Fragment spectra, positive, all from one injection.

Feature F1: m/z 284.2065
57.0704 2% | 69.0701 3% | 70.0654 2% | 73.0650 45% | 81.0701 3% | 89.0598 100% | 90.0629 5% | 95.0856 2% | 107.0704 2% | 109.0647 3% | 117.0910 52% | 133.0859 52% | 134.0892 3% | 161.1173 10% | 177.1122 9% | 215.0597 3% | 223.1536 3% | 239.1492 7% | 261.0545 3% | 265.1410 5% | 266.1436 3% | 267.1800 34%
[M+NH4]+ of C12H26O6; best candidate, uncertain: 3,6,9,12,15-Pentaoxaheptadecan-1-ol, CCOCCOCCOCCOCCOCCO. Likely class: Organooxygen compounds. Elutes at 2.5 min.
Possible structures for C12H26O6 [M+NH4]+ (probability): 3,6,9,12,15-Pentaoxaheptadecan-1-ol, CCOCCOCCOCCOCCOCCO 0.62 | something else 0.38
Peaks: 267.1800 C12H27O6+ loss of NH3 | 239.1492 C10H23O6+ loss of C2H7N | 117.0910 C6H13O2+ loss of C6H17NO4 | 89.0598 C4H9O2+ loss of C8H21NO4 | 73.0650 C4H9O+

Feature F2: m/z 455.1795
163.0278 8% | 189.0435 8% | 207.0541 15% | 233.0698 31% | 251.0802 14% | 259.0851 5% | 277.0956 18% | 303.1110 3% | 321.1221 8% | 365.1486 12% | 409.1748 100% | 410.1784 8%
Reads as metal adduct ion. Elutes at 2.4 min.

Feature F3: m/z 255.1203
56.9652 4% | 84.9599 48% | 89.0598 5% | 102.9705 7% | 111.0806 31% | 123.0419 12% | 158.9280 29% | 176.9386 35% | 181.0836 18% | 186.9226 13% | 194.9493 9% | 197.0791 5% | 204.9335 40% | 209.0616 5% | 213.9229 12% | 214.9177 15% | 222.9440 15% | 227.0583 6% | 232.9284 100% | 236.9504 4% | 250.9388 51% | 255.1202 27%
Reads as inorganic or metal-containing ion. Elutes at 2.4 min.

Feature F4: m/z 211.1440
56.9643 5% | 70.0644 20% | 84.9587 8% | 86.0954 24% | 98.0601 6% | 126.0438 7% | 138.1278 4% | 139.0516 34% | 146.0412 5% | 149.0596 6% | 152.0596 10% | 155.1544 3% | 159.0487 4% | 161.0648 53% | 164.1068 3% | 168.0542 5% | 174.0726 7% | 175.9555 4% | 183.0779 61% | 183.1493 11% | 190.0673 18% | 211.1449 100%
Ion formula probably C11H19N2O2+. Elutes at 2.4 min.

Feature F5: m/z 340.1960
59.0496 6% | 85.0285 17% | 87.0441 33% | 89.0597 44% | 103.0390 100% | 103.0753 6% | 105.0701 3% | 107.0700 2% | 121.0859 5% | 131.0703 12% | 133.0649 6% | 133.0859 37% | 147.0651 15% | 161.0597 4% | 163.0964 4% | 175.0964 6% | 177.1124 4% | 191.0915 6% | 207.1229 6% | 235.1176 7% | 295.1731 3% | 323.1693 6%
[M+NH4]+ of C14H26O8; best candidate, uncertain: 1,4,7,10,13,16,19-heptaoxacyclohenicosan-2-one, O=C1COCCOCCOCCOCCOCCOCCO1. Elutes at 2.6 min.
Possible structures for C14H26O8 [M+NH4]+ (probability): 1,4,7,10,13,16,19-heptaoxacyclohenicosan-2-one, O=C1COCCOCCOCCOCCOCCOCCO1 0.64 | something else 0.36
Peaks: 323.1693 C14H27O8+ loss of NH3 | 235.1176 C10H19O6+ loss of C4H11NO2 | 207.1229 C9H19O5+ loss of C5H11NO3 | 191.0915 C8H15O5+ loss of C6H15NO3 | 175.0964 C8H15O4+ loss of C6H15NO4 | 147.0651 C6H11O4+ loss of C8H19NO4 | 133.0649 C9H9O+ | 131.0703 C6H11O3+ | 121.0859 C5H13O3+ | 103.0753 C5H11O2+ | 103.0390 C4H7O3+ | 89.0597 C4H9O2+ | 87.0441 C4H7O2+ | 85.0285 C4H5O2+ | 59.0496 C3H7O+

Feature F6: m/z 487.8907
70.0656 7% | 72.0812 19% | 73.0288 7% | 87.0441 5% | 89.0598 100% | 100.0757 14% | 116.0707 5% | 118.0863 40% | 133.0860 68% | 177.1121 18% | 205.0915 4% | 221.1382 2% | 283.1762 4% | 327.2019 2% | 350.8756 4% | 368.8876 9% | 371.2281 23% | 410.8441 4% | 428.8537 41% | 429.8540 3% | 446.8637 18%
Reads as inorganic or metal-containing ion. This scan alone may not settle the call. Elutes at 2.4 min.

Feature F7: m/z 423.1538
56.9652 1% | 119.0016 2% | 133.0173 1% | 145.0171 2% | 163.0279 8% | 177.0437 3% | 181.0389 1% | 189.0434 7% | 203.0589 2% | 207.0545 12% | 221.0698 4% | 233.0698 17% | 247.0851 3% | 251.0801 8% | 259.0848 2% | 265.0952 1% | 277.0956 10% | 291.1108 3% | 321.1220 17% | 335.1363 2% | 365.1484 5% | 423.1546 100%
Reads as metal adduct ion. Elutes at 2.4 min.

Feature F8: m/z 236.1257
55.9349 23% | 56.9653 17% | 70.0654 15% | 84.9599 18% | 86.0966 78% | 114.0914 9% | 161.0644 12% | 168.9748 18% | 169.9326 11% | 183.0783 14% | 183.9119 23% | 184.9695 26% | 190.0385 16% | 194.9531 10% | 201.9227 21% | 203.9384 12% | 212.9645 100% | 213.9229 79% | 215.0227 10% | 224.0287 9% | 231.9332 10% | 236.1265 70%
Composition C11H19NNaO3+; not identified further. This ion alone may not settle the call. Much of the strong signal is not assigned to this ion. Elutes at 2.4 min.

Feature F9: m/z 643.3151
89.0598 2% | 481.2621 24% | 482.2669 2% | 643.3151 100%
Ion formula probably C26H52NaO16+. This scan alone may not settle the call. Elutes at 2.6 min.
Peaks: 643.3151 C26H52NaO16+ (precursor) | 481.2621 C20H42NaO11+ loss of C6H10O5 | 89.0598 C4H9O2+

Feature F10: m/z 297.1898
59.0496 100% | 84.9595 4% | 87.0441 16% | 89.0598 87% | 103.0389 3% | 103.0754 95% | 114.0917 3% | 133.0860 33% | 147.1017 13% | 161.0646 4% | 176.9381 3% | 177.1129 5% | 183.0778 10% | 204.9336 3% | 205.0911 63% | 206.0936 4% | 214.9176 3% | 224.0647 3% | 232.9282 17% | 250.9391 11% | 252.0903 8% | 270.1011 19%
Likely hexaethylene glycol monomethyl ether, COCCOCCOCCOCCOCCOCCO (C13H28O7, [M+H]+). Elutes at 2.4 min.
Possible structures for C13H28O7 [M+H]+ (probability): hexaethylene glycol monomethyl ether, COCCOCCOCCOCCOCCOCCO 0.71 | something else 0.29
Peaks: 177.1129 C8H17O4+ loss of C5H12O3 | 147.1017 C7H15O3+ (*CCOCCOCCOC) | 103.0754 C5H11O2+ (*CCOCCOC) | 89.0598 C4H9O2+ | 87.0441 C4H7O2+ | 59.0496 C3H7O+

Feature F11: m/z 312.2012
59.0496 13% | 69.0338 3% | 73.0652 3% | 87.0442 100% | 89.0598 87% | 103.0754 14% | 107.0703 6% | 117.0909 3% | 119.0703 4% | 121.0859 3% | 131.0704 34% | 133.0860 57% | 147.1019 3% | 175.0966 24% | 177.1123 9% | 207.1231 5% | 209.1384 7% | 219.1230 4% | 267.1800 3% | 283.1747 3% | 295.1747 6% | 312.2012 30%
Likely formula C13H26O7 ([M+NH4]+, ion C13H30NO7+). Elutes at 2.5 min.
Possible structures for C13H26O7 [M+NH4]+ (probability): COCCOCCOCCOCCOCCC(=O)OC 0.29 | OCCOCCOCCOCCOCCOCC1CO1 0.04 | COCCOCCOCCOCCOCCOCC=O 0.04 | something else 0.63
Peaks: 312.2012 C13H30NO7+ (precursor) | 295.1747 C13H27O7+ loss of NH3 | 219.1230 C10H19O5+ loss of C3H11NO2 | 209.1384 C9H21O5+ loss of C4H9NO2 | 207.1231 C9H19O5+ loss of C4H11NO2 | 177.1123 C8H17O4+ loss of C5H13NO3 | 131.0704 C6H11O3+ loss of C7H19NO4 | 119.0703 C5H11O3+ loss of C8H19NO4 | 107.0703 C4H11O3+ | 103.0754 C5H11O2+ | 89.0598 C4H9O2+ | 87.0442 C4H7O2+ | 59.0496 C3H7O+

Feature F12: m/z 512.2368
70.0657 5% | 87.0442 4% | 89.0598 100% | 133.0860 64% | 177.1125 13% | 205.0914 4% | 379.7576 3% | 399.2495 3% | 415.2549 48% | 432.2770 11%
Likely O=S(=O)(O)OCCOCCOCCOCCOCCOCCOCCOCCOCCO (C18H38O13S, [M+NH4]+). Likely class: Organic sulfuric acids and derivatives. Elutes at 2.4 min.
Possible structures for C18H38O13S [M+NH4]+ (probability): O=S(=O)(O)OCCOCCOCCOCCOCCOCCOCCOCCOCCO 0.71 | something else 0.29
Peaks: 415.2549 C18H39O10+ (*OCCOCCOCCOCCOCCOCCOCCOCCOCCO) | 177.1125 C8H17O4+ (*CCOCCOCCOCCO) | 89.0598 C4H9O2+ (*CCOCCO)

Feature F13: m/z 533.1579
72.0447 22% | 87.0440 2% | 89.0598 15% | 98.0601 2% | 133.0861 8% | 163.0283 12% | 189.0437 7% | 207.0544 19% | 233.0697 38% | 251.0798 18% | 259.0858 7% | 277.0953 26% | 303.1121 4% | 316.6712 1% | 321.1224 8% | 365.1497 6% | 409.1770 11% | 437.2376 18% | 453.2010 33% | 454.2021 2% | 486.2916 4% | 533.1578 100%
Mass differences fit SO3 to 453.2010. Small ions: 98.0601 C5H8NO+, 89.0598 C4H9O2+, 87.0440 C4H7O2+, 72.0447 C3H6NO+. Possible markers: 89.0598 (polyethylene glycol unit). Elutes at 2.4 min.

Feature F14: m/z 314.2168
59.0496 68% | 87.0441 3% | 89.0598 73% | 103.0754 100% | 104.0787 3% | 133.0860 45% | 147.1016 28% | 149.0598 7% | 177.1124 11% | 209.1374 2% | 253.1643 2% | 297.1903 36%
Likely hexaethylene glycol monomethyl ether, COCCOCCOCCOCCOCCOCCO (C13H28O7, [M+NH4]+). Likely class: Organooxygen compounds. Elutes at 2.4 min.
Possible structures for C13H28O7 [M+NH4]+ (probability): hexaethylene glycol monomethyl ether, COCCOCCOCCOCCOCCOCCO 0.78 | something else 0.22
Peaks: 297.1903 C13H29O7+ loss of NH3 | 149.0598 C9H9O2+ loss of C4H23NO5 | 147.1016 C7H15O3+ (*CCOCCOCCOC) | 103.0754 C5H11O2+ (*CCOCCOC) | 89.0598 C4H9O2+ | 59.0496 C3H7O+

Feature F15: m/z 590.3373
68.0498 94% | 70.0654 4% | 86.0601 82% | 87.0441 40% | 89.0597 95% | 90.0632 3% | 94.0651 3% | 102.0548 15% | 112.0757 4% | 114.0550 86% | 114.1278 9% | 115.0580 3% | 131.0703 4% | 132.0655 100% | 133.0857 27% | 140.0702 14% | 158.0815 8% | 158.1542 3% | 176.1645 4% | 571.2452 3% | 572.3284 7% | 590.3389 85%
Candidate ion formulas, none certain: C25H52NO14+ (96% of fragment height). Under C25H52NO14+: peaks explained: 572.3284 C25H50NO13+, 158.0815 C7H12NO3+, 140.0702 C7H10NO2+, 132.0655 C5H10NO3+, 114.1278 C7H16N+, 114.0550 C5H8NO2+, 102.0548 C4H8NO2+, 89.0597 C4H9O2+, 87.0441 C4H7O2+, 86.0601 C4H8NO+, 70.0654 C4H8N+, 68.0498 C4H6N+. Elutes at 2.6 min.

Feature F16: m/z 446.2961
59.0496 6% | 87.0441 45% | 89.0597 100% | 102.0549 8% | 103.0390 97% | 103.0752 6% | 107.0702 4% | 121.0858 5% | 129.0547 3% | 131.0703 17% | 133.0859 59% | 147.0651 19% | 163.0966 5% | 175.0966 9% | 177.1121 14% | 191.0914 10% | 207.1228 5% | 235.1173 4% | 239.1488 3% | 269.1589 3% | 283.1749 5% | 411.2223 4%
Likely formula C19H40O10 ([M+NH4]+, ion C19H44NO10+). Likely class: Organooxygen compounds. Elutes at 2.6 min.
Possible structures for C19H40O10 [M+NH4]+ (probability): nonaethylene glycol monomethyl ether, COCCOCCOCCOCCOCCOCCOCCOCCOCCO 0.30 | CC(O)COCCOCCOCCOCCOCCOCCOCCOCCO 0.03 | something else 0.67
Peaks: 283.1749 C12H27O7+ loss of C7H17NO3 | 207.1228 C9H19O5+ | 191.0914 C8H15O5+ | 177.1121 C8H17O4+ | 175.0966 C8H15O4+ | 163.0966 C7H15O4+ | 147.0651 C6H11O4+ | 131.0703 C6H11O3+ | 121.0858 C5H13O3+ | 103.0752 C5H11O2+ | 103.0390 C4H7O3+ | 89.0597 C4H9O2+ | 87.0441 C4H7O2+ | 59.0496 C3H7O+

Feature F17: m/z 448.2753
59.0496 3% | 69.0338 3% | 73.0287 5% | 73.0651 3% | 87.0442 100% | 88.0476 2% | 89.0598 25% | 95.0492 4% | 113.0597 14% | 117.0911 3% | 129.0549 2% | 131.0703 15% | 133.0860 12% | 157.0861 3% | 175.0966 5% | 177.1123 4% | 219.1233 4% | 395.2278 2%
Ion formula probably C18H42NO11+. Elutes at 2.5 min.
Peaks: 175.0966 C8H15O4+ | 131.0703 C6H11O3+ | 113.0597 C6H9O2+ | 89.0598 C4H9O2+ | 87.0442 C4H7O2+ | 73.0287 C3H5O2+

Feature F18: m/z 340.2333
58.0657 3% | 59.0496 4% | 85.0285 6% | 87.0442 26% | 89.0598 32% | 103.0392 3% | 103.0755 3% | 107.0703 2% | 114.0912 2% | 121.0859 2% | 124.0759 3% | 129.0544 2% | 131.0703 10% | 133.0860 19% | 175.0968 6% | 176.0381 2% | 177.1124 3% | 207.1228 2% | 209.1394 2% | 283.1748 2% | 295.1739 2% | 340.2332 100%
Ion formula probably C15H34NO7+. This ion alone may not settle the call. Elutes at 2.5 min.
Peaks: 340.2332 C15H34NO7+ (precursor) | 283.1748 C12H27O7+ loss of C3H7N | 209.1394 C9H21O5+ loss of C6H13NO2 | 207.1228 C9H19O5+ loss of C6H15NO2 | 177.1124 C8H17O4+ loss of C7H17NO3 | 175.0968 C8H15O4+ loss of C7H19NO3 | 131.0703 C6H11O3+ | 129.0544 C6H9O3+ | 124.0759 C7H10NO+ | 121.0859 C5H13O3+ | 114.0912 C6H12NO+ | 107.0703 C4H11O3+ | 103.0755 C5H11O2+ | 103.0392 C4H7O3+ | 89.0598 C4H9O2+ | 87.0442 C4H7O2+ | 85.0285 C4H5O2+ | 59.0496 C3H7O+ | 58.0657 C3H8N+

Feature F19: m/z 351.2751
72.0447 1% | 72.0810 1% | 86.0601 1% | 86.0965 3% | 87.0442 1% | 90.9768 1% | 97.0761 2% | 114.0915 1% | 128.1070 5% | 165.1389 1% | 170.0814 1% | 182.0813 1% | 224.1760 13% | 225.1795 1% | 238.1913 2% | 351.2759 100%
Small ions: 128.1070 C7H14NO+, 114.0915 C6H12NO+, 97.0761 C5H9N2+, 87.0442 C4H7O2+, 86.0965 C5H12N+, 72.0810 C4H10N+, 72.0447 C3H6NO+. Possible markers: 86.0965 (leucine or isoleucine immonium). Candidate ion formulas, none certain: C19H35N4O2+ (81% of fragment height). Elutes at 2.5 min.

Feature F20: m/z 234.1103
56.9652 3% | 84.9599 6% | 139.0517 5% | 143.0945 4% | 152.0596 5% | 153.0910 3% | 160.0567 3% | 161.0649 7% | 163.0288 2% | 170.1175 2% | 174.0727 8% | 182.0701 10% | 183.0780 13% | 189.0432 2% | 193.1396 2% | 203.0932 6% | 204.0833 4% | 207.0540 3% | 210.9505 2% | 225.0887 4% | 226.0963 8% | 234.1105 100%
Composition C11H17NNaO3+; not identified further. This ion alone may not settle the call. Elutes at 2.5 min.

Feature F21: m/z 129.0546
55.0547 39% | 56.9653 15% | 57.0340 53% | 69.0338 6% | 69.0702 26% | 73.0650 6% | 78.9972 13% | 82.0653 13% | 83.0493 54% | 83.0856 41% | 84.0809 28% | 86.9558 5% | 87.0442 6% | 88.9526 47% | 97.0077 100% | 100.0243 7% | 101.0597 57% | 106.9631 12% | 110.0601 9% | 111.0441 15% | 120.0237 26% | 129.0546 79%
Mass differences fit H2O to 111.0441, CO to 101.0597, CH2O2 to 83.0493, C2H2O3 to 55.0547. Small ions: 111.0441 C6H7O2+, 101.0597 C5H9O2+, 87.0442 C4H7O2+, 83.0493 C5H7O+, 73.0650 C4H9O+, 69.0702 C5H9+, 69.0338 C4H5O+, 57.0340 C3H5O+, 55.0547 C4H7+. Elutes at 2.4 min.

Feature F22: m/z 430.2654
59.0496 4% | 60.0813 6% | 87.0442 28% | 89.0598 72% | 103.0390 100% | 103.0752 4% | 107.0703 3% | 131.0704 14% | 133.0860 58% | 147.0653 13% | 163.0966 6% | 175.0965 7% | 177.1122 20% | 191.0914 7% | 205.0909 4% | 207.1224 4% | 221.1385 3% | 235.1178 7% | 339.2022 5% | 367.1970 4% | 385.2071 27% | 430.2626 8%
[M+NH4]+ of C18H36O10; best candidate, uncertain: CCOC(=O)COCCOCCOCCOCCOCCOCCOCCO. Likely class: Carboxylic acids and derivatives. Elutes at 2.4 min.
Possible structures for C18H36O10 [M+NH4]+ (probability): CCOC(=O)COCCOCCOCCOCCOCCOCCOCCO 0.68 | COC(=O)CCOCCOCCOCCOCCOCCOCCOCCO 0.05 | something else 0.27
Peaks: 430.2626 C18H40NO10+ (precursor) | 385.2071 C16H33O10+ loss of C2H7N | 339.2022 C15H31O8+ loss of C3H9NO2 | 235.1178 C10H19O6+ loss of C8H21NO4 | 207.1224 C9H19O5+ | 191.0914 C8H15O5+ | 177.1122 C8H17O4+ | 175.0965 C8H15O4+ | 163.0966 C7H15O4+ | 147.0653 C6H11O4+ | 131.0704 C6H11O3+ | 103.0390 C4H7O3+ | 89.0598 C4H9O2+ | 87.0442 C4H7O2+ | 59.0496 C3H7O+

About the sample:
Species: Homo sapiens
Mass spectrometer: Q Exactive
Study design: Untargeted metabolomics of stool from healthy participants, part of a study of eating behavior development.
Clinical group: healthy
Method: C18 RP-UHPLC, Q Exactive, positive mode
Extract: ethanol-water (9:1)
Material: stool
Title: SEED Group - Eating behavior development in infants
Keywords: Metabolomics
